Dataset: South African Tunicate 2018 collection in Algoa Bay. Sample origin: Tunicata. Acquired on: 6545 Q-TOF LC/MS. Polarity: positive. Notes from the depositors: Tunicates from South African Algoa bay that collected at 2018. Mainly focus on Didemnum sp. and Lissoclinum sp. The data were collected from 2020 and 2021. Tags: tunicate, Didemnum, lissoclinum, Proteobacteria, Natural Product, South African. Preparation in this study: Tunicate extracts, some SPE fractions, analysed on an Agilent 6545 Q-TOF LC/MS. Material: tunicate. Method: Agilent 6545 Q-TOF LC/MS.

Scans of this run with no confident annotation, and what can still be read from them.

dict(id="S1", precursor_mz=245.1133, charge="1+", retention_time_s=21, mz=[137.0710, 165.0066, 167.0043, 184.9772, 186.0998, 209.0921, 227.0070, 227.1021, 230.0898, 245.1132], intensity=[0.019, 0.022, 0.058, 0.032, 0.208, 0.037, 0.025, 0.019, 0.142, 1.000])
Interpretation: Likely Palythine, COC1=C(NCC(=O)O)CC(O)(CO)CC1=N (C10H16N2O5, [M+H]+). Class: Carboxylic acids and derivatives. (p = 0.76).
Ranked candidates for C10H16N2O5 [M+H]+: Palythine, COC1=C(NCC(=O)O)CC(O)(CO)CC1=N: 76% | something else: 24%
Peak assignments: 137.0710 C7H9N2O+ | 209.0921 C10H13N2O3+ | 227.1021 C10H15N2O4+ | 245.1132 precursor

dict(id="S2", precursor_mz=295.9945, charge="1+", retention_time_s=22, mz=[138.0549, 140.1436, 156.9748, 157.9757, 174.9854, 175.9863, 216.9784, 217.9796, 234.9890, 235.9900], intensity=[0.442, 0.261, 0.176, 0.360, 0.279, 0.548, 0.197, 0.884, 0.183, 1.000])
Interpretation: Reads as inorganic or metal-containing ion. (p = 0.80)

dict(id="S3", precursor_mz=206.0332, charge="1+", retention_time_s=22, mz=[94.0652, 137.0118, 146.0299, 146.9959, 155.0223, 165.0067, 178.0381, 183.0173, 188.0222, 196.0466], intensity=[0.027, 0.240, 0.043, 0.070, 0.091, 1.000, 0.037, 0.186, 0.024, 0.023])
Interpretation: Likely calcium adduct ion: CaC5H12NO5+. (p = 0.82)

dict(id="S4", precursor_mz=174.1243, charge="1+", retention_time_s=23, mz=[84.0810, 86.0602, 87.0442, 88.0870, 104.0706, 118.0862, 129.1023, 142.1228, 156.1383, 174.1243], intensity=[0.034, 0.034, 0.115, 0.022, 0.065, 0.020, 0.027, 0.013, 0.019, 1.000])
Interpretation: C7H16N3O2+; most likely C7H15N3O2 as [M+H]+. No structure assigned. (p = 0.79).
Peak assignments: 84.0810 C5H10N+ | 86.0602 C4H8NO+ | 87.0442 C4H7O2+ | 88.0870 C3H10N3+ | 104.0706 C4H10NO2+ | 118.0862 C5H12NO2+ | 129.1023 C6H13N2O+ | 174.1243 precursor

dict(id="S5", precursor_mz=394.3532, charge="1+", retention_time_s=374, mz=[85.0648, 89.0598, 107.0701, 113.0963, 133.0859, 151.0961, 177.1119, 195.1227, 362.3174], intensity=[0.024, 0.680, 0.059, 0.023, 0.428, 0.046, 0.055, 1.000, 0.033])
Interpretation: Tentatively 2-[2-[2-(2-tridecoxyethoxy)ethoxy]ethoxy]ethanol, CCCCCCCCCCCCCOCCOCCOCCOCCO or a related isomer (C21H44O5, [M+NH4]+). (p = 0.63).
Ranked candidates for C21H44O5 [M+NH4]+: 2-[2-[2-(2-tridecoxyethoxy)ethoxy]ethoxy]ethanol, CCCCCCCCCCCCCOCCOCCOCCOCCO: 63% | something else: 37%
Peak assignments: 107.0701 C4H11O3+ | 151.0961 C6H15O4+ | 195.1227 C8H19O5+

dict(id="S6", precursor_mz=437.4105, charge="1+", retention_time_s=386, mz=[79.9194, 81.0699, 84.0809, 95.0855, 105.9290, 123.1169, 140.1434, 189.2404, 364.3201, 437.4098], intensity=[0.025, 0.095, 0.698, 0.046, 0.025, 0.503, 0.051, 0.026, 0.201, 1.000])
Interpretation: C27H53N2O2+; most likely C27H52N2O2 as [M+H]+. No structure assigned. (p = 0.87).
Ranked candidates for C27H52N2O2 [M+H]+: CCCCCCCCCCCCCCCCC(=O)C(=O)NC1CC(C)(C)NC(C)(C)C1 (in silico): 13% | CCCCCCC(O)CC=CCCCCCCCC(=O)NC1CC(C)(C)NC(C)(C)C1 (in silico): 7% | something else: 80%
Peak assignments: 81.0699 C6H9+ | 84.0809 C5H10N+ | 95.0855 C7H11+ | 123.1169 C9H15+ | 140.1434 C9H18N+ | 364.3201 C23H42NO2+ | 437.4098 precursor

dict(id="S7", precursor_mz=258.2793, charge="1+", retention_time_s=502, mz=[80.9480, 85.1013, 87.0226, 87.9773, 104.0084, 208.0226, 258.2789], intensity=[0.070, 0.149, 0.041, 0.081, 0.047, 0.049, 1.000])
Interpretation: Composition C16H36NO+; not identified further.

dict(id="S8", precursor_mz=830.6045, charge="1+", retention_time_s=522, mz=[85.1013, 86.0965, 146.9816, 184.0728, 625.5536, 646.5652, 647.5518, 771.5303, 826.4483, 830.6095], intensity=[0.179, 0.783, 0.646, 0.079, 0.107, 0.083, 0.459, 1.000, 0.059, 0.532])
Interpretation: Best ion formula, uncertain: C47H86NNaO7P+.
Peak assignments: 85.1013 C6H13+ | 86.0965 C5H12N+ | 146.9816 C2H5NaO4P+ | 771.5303 C44H77NaO7P+ | 830.6095 precursor

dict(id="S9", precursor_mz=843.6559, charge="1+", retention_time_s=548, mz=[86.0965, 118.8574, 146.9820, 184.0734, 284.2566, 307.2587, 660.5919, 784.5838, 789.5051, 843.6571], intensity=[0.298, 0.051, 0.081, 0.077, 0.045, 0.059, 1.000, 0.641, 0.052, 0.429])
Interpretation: Neutral losses: C3H9N to 784.5838. Small ions: 86.0965 C5H12N+. No formula scored well. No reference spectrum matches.

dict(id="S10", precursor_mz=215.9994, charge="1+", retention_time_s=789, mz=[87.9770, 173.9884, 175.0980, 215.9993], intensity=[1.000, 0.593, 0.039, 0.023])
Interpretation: Neutral losses: C2H2O to 173.9884. No formula scored well. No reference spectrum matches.
